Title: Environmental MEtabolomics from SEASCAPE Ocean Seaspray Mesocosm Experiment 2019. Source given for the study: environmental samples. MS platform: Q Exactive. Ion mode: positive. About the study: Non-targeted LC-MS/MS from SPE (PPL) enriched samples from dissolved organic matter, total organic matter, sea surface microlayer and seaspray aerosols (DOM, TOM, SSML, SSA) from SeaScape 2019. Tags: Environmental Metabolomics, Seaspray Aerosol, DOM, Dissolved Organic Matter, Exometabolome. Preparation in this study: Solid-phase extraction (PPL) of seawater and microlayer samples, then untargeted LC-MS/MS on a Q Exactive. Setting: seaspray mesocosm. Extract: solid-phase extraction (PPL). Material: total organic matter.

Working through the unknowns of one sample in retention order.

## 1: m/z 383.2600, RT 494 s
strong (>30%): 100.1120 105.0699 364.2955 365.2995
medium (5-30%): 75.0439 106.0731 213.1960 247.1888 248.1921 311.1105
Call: Small ions: 105.0699 C8H9+, 100.1120 C6H14N+, 75.0439 C3H7O2+.

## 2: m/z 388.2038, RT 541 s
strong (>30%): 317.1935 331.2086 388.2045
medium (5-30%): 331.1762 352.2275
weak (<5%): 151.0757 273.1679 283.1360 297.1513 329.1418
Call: Precursor loses HCl to 352.2275. Small ions: 151.0757 C9H11O2+.

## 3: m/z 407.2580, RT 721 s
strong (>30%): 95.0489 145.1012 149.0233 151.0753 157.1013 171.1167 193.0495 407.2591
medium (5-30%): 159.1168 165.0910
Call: Best ion formula, uncertain: C27H35O3+. A better scan would help confirm this. Confidence 0.82.
Assigned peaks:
- 95.0489 C6H7O+
- 145.1012 C11H13+
- 149.0233 C8H5O3+
- 151.0753 C9H11O2+
- 157.1013 C12H13+
- 159.1168 C12H15+
- 165.0910 C10H13O2+
- 171.1167 C13H15+
- 407.2591 C27H35O3+ precursor

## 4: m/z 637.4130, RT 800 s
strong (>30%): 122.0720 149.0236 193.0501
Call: Tentatively CC(O)COC(C)COC(C)COC(COCC(C)OCC(C)OC(C)CO)COCC(C)OCC(C)OC(C)CO or a related isomer (C30H62O12, [M+Na]+). Another ion of the same compound would help confirm this. Confidence 0.52.
Assigned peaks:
- 122.0720 C8H10O+•
- 149.0236 C8H5O3+
- 193.0501 C10H9O4+

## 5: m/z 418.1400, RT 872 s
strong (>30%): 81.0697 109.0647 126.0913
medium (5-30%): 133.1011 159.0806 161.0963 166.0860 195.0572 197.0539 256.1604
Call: Small ions: 133.1011 C10H13+, 126.0913 C7H12NO+, 109.0647 C7H9O+, 81.0697 C6H9+.

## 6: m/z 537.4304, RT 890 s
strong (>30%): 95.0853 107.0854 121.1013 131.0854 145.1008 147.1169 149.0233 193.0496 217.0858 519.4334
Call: Small ions: 147.1169 C11H15+, 145.1008 C11H13+, 131.0854 C10H11+, 121.1013 C9H13+, 107.0854 C8H11+, 95.0853 C7H11+.

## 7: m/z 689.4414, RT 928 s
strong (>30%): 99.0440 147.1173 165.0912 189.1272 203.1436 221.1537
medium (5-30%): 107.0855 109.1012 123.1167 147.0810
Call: Small ions: 165.0912 C10H13O2+, 123.1167 C9H15+, 109.1012 C8H13+, 107.0855 C8H11+, 99.0440 C5H7O2+.

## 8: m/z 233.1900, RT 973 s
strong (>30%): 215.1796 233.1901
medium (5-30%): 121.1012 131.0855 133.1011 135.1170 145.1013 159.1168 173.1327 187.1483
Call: Best ion formula, uncertain: C16H25O+. The call may need more than this one scan. Confidence 0.79.
Assigned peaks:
- 121.1012 C9H13+
- 131.0855 C10H11+
- 133.1011 C10H13+
- 135.1170 C10H15+ (loss of C6H10O)
- 145.1013 C11H13+ (loss of C5H12O)
- 159.1168 C12H15+ (loss of C4H10O)
- 173.1327 C13H17+ (loss of C3H8O)
- 187.1483 C14H19+ (loss of C2H6O)
- 215.1796 C16H23+ (loss of H2O)
- 233.1901 C16H25O+ precursor

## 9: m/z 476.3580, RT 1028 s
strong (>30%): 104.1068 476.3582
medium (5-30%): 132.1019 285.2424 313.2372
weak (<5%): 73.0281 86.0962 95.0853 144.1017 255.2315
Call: Best ion formula, uncertain: C25H50NO7+. A better scan would help confirm this. Confidence 0.71.
Possible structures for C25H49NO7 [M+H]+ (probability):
- 29% CCCCCCCCCCCCCCC(=O)OCC(O)COC(OCC[N+](C)(C)C)C(=O)[O-]
- 71% something else
Assigned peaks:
- 73.0281 C3H5O2+
- 86.0962 C5H12N+
- 95.0853 C7H11+
- 104.1068 C5H14NO+
- 132.1019 C6H14NO2+
- 144.1017 C7H14NO2+
- 255.2315 C16H31O2+
- 285.2424 C17H33O3+
- 313.2372 C18H33O4+
- 476.3582 C25H50NO7+ precursor

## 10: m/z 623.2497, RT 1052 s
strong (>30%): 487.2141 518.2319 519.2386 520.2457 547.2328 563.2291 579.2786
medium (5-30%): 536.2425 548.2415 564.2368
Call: Precursor loses C2H4O2 to 563.2291. Candidate ion formulas, none certain: C30H38F3N4O5S+, score 0.12.

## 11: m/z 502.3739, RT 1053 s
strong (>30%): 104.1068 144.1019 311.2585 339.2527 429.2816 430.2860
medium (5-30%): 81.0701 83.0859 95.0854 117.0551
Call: Small ions: 144.1019 C7H14NO2+, 104.1068 C5H14NO+, 95.0854 C7H11+, 83.0859 C6H11+, 81.0701 C6H9+. Possible markers: 104.1068 (choline).

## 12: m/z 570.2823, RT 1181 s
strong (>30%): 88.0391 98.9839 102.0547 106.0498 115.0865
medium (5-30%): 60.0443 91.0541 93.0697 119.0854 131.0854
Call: A weak lead: LPS 22:6, C28H44NO9P, [M+H]+. Confidence 0.55.
Assigned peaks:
- 60.0443 C2H6NO+
- 88.0391 C3H6NO2+
- 91.0541 C7H7+
- 93.0697 C7H9+
- 98.9839 H4O4P+
- 102.0547 C4H8NO2+
- 106.0498 C3H8NO3+
- 119.0854 C9H11+
- 131.0854 C10H11+

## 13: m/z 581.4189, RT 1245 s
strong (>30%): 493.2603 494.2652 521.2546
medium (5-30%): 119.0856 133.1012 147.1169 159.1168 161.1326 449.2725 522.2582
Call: Small ions: 161.1326 C12H17+, 159.1168 C12H15+, 147.1169 C11H15+, 133.1012 C10H13+, 119.0856 C9H11+.

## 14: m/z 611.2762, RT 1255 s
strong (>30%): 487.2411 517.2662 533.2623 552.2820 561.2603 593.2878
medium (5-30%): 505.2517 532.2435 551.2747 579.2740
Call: Candidate ion formulas, none certain: C31H44N2NaO7S+, score 0.12.

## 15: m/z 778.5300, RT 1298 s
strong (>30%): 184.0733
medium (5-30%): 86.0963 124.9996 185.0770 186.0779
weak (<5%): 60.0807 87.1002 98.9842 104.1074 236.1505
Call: Best ion formula, uncertain: C44H75NO8P+. What was isolated is the M+2 isotope of that ion. Confidence 0.55.
